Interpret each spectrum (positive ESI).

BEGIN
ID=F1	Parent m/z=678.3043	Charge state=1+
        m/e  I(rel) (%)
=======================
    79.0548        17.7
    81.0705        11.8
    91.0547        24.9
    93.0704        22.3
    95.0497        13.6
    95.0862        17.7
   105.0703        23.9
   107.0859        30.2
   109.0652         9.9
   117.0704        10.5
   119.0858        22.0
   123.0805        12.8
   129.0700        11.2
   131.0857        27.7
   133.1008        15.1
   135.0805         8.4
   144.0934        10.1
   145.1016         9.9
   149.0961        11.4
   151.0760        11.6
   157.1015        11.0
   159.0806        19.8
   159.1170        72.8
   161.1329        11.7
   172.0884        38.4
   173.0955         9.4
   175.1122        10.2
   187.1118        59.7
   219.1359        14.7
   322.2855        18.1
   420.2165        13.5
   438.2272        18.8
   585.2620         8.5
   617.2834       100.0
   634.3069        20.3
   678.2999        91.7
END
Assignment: Fragments with one fitting formula: 159.1170 C12H15+, 131.0857 C10H11+, 119.0858 C9H11+, 107.0859 C8H11+, 105.0703 C8H9+, 95.0497 C6H7O+, 93.0704 C7H9+, 91.0547 C7H7+. Commonly read as 91.0547 (benzyl or tropylium), though other structures fit. Elutes at 8.9 min.

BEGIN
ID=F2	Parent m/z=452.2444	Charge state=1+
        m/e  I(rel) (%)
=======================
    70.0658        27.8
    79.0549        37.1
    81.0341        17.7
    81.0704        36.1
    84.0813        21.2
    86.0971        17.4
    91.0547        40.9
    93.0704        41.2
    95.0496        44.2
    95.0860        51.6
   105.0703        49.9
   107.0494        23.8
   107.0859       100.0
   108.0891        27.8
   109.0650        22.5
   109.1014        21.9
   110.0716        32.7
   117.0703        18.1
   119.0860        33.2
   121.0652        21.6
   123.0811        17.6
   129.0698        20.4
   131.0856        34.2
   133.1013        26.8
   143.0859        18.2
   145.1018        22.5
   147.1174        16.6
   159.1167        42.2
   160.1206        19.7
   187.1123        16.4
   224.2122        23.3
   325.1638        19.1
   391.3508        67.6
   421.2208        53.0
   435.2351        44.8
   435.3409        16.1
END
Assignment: Fragments with one fitting formula: 159.1167 C12H15+, 107.0859 C8H11+, 105.0703 C8H9+, 95.0860 C7H11+, 95.0496 C6H7O+, 93.0704 C7H9+, 91.0547 C7H7+, 81.0704 C6H9+. Commonly read as 91.0547 (benzyl or tropylium), though other structures fit. Elutes at 8.9 min.

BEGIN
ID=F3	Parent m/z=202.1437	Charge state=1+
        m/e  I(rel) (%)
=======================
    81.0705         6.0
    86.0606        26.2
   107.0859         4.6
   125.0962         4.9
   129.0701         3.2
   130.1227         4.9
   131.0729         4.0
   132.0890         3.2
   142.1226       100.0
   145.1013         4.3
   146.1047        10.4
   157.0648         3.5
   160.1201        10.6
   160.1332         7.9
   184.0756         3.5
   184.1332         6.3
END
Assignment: Ion C10H20NO3+, likely [M+H]+ of C10H19NO3; structure open. Elutes at 8.9 min.

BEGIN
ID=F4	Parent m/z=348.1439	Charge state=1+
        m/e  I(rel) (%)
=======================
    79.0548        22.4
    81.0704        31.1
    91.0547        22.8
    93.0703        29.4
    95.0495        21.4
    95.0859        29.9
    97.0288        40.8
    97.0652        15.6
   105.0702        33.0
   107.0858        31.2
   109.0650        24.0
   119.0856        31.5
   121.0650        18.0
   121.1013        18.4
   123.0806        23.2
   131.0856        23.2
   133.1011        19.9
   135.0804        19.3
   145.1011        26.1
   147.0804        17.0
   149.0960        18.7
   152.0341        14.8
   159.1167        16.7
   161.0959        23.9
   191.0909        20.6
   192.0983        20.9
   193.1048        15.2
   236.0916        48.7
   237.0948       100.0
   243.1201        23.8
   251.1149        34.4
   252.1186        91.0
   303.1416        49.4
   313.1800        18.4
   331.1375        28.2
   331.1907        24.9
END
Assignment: Ion formula probably C18H22NO6+. This spectrum alone may not be enough to confirm it. Elutes at 9.0 min.

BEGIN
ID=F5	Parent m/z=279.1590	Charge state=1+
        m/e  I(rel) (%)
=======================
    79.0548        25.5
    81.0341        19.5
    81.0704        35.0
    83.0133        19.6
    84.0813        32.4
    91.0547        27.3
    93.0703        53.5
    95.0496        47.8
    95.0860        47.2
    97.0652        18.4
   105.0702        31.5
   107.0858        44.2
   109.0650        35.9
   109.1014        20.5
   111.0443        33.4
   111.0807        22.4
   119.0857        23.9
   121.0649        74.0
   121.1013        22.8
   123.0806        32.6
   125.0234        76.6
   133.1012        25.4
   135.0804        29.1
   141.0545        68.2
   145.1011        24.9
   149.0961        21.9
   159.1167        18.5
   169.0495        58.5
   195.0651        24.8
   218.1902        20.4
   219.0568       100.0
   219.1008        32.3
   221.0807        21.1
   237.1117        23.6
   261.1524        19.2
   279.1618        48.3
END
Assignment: Precursor loses C3H6 to 237.1117, C6H10O4 to 133.1012. Fragments with one fitting formula: 141.0545 C7H9O3+, 125.0234 C6H5O3+, 121.0649 C8H9O+, 109.0650 C7H9O+, 107.0858 C8H11+, 95.0860 C7H11+, 95.0496 C6H7O+, 93.0703 C7H9+. Elutes at 9.0 min.

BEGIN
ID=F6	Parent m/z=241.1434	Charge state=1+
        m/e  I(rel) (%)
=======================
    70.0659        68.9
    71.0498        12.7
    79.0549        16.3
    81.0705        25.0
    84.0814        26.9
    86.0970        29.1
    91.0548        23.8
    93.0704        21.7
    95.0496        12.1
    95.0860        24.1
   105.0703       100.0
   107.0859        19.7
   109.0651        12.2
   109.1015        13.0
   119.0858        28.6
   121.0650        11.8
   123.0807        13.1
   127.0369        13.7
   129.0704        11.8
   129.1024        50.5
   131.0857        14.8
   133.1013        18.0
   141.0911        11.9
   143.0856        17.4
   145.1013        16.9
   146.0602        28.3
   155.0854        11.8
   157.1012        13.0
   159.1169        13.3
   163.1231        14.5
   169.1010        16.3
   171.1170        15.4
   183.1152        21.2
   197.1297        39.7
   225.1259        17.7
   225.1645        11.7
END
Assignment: Precursor loses C5H8O4 to 109.1015, C6H10O4 to 95.0860. Fragments with one fitting formula: 133.1013 C10H13+, 119.0858 C9H11+, 107.0859 C8H11+, 105.0703 C8H9+, 95.0860 C7H11+, 93.0704 C7H9+, 91.0548 C7H7+, 86.0970 C5H12N+. Commonly read as 91.0548 (benzyl or tropylium), 86.0970 (leucine or isoleucine immonium), though other structures fit. Elutes at 9.0 min.

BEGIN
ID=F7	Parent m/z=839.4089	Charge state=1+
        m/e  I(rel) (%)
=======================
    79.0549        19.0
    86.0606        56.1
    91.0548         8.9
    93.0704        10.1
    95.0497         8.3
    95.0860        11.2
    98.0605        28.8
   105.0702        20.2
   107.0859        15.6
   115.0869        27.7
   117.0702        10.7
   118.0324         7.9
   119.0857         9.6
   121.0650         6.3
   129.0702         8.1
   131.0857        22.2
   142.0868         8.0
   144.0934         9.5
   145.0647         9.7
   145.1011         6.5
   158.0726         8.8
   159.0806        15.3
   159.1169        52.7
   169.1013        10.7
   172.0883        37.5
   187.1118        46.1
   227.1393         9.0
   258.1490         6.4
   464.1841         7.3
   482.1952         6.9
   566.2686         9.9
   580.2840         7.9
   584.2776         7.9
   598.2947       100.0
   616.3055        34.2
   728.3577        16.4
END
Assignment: Fragments with one fitting formula: 159.1169 C12H15+, 131.0857 C10H11+, 115.0869 C5H11N2O+, 107.0859 C8H11+, 105.0702 C8H9+, 98.0605 C5H8NO+, 95.0860 C7H11+, 86.0606 C4H8NO+. Elutes at 9.1 min.

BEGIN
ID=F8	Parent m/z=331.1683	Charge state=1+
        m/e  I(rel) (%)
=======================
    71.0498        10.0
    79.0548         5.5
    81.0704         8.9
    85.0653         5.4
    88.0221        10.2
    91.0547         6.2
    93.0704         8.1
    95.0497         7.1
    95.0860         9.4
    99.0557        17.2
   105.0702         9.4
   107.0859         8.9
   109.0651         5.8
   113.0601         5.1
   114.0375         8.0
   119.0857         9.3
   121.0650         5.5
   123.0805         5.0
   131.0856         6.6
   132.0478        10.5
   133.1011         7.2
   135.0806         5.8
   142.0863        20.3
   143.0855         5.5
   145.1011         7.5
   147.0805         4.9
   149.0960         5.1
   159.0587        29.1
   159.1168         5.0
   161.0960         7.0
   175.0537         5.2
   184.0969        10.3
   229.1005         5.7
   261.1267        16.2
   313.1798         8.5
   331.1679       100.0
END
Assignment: Tentative formulas, best first: C15H27N2O4S+, score 0.50. Top candidate: [M+H]+ of C15H26N2O4S. Fragments with one fitting formula: 142.0863 C7H12NO2+, 119.0857 C9H11+, 107.0859 C8H11+, 105.0702 C8H9+, 99.0557 C4H7N2O+, 95.0860 C7H11+, 93.0704 C7H9+, 81.0704 C6H9+. Elutes at 9.1 min.

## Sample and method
Source: Streptomyces sp. 11-1-2
MS platform: Q Exactive
Time: 14 days
Genotype: wild type
Strain: 11-1-2
Material: agar culture ethyl acetate extract
Medium: yeast extract-malt extract-starch agar
Title: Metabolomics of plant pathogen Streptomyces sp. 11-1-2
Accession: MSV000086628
